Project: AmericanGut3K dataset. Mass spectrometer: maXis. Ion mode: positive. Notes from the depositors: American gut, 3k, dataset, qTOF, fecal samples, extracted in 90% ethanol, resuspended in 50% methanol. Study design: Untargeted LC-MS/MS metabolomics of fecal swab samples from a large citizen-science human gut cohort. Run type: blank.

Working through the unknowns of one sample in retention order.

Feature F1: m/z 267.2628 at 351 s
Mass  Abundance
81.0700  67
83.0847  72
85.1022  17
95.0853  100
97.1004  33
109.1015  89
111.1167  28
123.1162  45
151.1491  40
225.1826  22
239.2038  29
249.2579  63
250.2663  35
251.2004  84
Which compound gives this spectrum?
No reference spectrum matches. No confident formula.

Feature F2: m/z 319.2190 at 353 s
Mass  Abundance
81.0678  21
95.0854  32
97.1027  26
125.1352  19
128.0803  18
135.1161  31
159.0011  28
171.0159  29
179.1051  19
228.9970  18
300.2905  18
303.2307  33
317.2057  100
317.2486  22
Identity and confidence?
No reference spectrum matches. No confident formula. Fragments with one fitting formula: 135.1161 C10H15+, 95.0854 C7H11+.

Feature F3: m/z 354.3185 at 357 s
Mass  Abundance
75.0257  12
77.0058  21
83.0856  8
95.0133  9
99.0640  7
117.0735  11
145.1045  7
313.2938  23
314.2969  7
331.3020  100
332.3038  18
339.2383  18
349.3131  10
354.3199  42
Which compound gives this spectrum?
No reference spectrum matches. No confident formula. Fragments with one fitting formula: 95.0133 C5H3O2+, 83.0856 C6H11+.

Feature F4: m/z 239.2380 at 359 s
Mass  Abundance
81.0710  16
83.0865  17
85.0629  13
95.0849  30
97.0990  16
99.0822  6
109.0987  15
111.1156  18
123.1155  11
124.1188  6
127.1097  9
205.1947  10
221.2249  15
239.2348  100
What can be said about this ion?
Best ion formula, uncertain: C16H31O+.

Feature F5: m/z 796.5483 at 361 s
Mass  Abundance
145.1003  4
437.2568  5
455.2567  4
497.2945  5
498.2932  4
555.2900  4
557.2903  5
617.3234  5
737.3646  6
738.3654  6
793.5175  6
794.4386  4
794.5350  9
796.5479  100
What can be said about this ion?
Best ion formula, uncertain: C42H80NNaO9P+. This ion alone may not settle the call.

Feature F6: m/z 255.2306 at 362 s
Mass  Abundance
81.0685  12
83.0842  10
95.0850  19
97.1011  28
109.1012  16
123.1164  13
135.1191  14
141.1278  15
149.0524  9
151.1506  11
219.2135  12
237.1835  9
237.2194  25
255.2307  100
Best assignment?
Composition C16H31O2+; not identified further.

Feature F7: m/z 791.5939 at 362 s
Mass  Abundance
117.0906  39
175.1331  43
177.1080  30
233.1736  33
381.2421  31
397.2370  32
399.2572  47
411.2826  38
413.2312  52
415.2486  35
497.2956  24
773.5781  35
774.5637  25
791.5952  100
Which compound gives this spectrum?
Tentatively the lipid PC 34:2;O (C42H80NO9P, [M+NH4]+). A better scan would help confirm this.
Fragment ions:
117.0906 = C6H13O2+
175.1331 = C9H19O3+
233.1736 = C12H25O4+
497.2956 = C22H46N2O8P+
773.5781 = C42H82N2O8P+ (H2O lost)
774.5637 = C42H81NO9P+ (NH3 lost)
791.5952 = C42H84N2O9P+ (precursor)

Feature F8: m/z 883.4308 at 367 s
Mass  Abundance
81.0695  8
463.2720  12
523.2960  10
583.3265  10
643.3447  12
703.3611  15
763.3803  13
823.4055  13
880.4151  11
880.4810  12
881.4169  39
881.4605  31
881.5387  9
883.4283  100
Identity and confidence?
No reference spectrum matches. No confident formula. Neutral losses: C2H4O2 to 823.4055. Fragments with one fitting formula: 81.0695 C6H9+.

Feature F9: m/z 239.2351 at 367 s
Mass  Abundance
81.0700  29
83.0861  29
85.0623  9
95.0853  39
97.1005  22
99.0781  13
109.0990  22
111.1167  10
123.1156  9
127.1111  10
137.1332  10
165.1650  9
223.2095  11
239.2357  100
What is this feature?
Best ion formula, uncertain: C16H31O+. A better scan would help confirm this.
Fragment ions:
81.0700 = C6H9+
83.0861 = C6H11+
95.0853 = C7H11+
97.1005 = C7H13+
111.1167 = C8H15+
123.1156 = C9H15+
127.1111 = C8H15O+
137.1332 = C10H17+
239.2357 = C16H31O+ (precursor)

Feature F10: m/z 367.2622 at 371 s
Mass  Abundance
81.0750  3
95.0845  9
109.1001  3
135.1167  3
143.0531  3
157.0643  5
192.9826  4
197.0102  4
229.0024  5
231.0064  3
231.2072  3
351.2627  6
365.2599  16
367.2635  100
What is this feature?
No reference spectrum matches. No confident formula. Fragments with one fitting formula: 135.1167 C10H15+.

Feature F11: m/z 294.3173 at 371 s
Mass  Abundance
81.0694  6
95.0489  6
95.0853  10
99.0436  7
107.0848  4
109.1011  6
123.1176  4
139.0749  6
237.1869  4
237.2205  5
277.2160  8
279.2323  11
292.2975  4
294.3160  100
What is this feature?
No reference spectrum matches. No confident formula. Fragments with one fitting formula: 109.1011 C8H13+, 81.0694 C6H9+.

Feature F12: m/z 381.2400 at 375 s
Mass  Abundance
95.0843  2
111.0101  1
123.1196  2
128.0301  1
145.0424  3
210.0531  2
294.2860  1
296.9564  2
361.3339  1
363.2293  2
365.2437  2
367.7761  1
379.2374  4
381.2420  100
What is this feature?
Best ion formula, uncertain: C18H38O6P+. This ion alone may not settle the call.

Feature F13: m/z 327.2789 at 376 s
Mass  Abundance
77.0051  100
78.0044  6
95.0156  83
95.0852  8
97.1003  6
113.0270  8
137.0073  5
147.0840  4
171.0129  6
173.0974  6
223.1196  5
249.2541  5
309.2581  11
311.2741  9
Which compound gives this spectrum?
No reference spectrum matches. No confident formula. Fragments with one fitting formula: 97.1003 C7H13+, 95.0852 C7H11+.

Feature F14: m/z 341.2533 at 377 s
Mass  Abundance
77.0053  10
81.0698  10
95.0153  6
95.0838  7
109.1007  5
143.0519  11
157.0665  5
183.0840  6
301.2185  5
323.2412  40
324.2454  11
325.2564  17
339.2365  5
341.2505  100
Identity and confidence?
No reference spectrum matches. No confident formula. Neutral losses: H2O to 323.2412. Fragments with one fitting formula: 109.1007 C8H13+, 81.0698 C6H9+.

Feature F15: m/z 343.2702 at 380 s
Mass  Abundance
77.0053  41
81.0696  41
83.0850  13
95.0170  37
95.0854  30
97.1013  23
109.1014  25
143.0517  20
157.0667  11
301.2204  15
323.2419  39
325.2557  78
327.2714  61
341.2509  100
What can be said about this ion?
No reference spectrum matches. No confident formula. Fragments with one fitting formula: 109.1014 C8H13+, 97.1013 C7H13+, 95.0854 C7H11+, 83.0850 C6H11+, 81.0696 C6H9+.

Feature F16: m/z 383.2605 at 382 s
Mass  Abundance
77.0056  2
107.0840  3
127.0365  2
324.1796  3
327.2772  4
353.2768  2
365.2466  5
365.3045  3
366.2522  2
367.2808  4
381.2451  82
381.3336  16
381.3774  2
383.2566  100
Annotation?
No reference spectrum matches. Tentative formulas, best first: C22H39O3S+ 0.11.

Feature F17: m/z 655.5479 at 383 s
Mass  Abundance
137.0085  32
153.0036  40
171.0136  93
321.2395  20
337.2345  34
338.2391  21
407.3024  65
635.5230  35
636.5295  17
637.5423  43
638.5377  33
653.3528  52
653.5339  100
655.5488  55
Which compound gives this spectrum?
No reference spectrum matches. No confident formula.

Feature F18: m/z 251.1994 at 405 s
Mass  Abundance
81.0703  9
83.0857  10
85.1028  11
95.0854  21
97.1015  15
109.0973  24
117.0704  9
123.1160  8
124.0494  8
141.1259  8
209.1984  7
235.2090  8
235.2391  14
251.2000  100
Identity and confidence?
Best ion formula, uncertain: C16H27O2+. Possibly formed in the source.

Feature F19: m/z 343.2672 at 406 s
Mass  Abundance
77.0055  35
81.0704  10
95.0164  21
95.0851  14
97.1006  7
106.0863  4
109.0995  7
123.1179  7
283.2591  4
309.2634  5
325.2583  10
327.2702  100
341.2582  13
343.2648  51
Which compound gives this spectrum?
Best ion formula, uncertain: C20H39O2S+.

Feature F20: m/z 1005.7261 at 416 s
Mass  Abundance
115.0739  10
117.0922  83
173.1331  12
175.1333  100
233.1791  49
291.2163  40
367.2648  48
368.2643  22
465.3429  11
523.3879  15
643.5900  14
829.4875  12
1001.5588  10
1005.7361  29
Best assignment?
Best ion formula, uncertain: C51H105O18+. A better scan would help confirm this.

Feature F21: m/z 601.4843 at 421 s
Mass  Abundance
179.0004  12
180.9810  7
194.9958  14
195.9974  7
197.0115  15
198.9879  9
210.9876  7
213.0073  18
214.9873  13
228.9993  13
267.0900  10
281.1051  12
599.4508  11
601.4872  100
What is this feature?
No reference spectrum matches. No confident formula.

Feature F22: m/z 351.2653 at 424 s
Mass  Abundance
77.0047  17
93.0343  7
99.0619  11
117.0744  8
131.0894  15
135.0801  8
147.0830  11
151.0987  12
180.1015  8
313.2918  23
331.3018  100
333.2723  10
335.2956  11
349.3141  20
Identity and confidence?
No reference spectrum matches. No confident formula. Fragments with one fitting formula: 93.0343 C6H5O+.

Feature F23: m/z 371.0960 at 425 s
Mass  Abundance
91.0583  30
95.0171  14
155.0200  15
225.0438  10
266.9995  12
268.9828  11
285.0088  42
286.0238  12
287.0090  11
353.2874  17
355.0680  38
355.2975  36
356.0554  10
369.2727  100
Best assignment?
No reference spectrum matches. No confident formula.

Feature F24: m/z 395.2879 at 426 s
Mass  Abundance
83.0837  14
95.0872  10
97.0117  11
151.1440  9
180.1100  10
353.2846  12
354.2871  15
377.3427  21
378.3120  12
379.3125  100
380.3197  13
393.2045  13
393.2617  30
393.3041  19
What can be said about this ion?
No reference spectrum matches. No confident formula.

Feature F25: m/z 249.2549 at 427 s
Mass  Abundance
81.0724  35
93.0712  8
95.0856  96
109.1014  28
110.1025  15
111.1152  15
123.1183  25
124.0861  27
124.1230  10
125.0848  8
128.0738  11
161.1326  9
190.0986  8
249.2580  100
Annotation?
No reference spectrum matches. No confident formula.

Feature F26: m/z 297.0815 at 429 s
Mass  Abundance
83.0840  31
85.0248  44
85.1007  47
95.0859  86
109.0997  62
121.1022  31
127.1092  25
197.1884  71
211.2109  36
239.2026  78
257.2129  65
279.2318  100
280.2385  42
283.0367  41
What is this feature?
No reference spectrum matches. No confident formula. Fragments with one fitting formula: 95.0859 C7H11+, 85.1007 C6H13+.

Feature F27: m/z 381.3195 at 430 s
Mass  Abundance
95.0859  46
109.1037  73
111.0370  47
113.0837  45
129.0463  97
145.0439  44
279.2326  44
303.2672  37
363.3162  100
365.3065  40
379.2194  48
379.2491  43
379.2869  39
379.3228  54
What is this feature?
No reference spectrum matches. No confident formula. Fragments with one fitting formula: 95.0859 C7H11+.

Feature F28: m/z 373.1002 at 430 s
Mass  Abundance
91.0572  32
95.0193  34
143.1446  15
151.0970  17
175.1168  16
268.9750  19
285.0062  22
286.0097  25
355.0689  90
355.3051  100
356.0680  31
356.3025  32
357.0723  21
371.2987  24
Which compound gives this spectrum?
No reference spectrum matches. No confident formula.

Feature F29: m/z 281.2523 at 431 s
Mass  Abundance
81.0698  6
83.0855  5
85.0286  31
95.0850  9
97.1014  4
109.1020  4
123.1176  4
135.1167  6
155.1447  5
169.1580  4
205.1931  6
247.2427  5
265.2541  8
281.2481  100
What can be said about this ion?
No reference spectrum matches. No confident formula. Fragments with one fitting formula: 81.0698 C6H9+.
